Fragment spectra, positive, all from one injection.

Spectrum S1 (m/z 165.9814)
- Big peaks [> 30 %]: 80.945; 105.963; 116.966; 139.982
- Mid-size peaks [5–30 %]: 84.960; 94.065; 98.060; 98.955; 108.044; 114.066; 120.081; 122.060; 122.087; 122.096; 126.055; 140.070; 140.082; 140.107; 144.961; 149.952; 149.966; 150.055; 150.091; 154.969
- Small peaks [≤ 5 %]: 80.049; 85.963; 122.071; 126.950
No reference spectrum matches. No formula scored well. Retention time: 1.6 min.

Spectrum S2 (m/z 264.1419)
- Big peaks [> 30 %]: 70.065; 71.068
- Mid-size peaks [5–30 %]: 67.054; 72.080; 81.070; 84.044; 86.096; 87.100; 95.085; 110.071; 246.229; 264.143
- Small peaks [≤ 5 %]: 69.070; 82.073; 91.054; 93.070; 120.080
Tentative composition C14H19N2O3+. What was isolated is the M+1 isotope of that ion. Confidence 0.78. Retention time: 1.6 min.

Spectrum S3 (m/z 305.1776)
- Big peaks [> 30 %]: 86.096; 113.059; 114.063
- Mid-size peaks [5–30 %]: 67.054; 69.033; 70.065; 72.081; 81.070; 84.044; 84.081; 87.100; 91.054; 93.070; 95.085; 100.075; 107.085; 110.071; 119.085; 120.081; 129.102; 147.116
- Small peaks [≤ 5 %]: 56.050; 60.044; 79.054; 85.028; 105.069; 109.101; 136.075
Tentative composition C14H26NO6+. What was isolated is the M+1 isotope of that ion. Confidence 0.86. Retention time: 1.7 min.

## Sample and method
Species: Mus musculus
Acquired on: Q Exactive
Sample: method: C8 reverse phase, positive ESI, Q Exactive Plus, ddMS2; stomach position: right; health: Chagas disease (infected); material: stomach tissue; time: 12 days
Dataset: Mice GIMap Stomach Positive
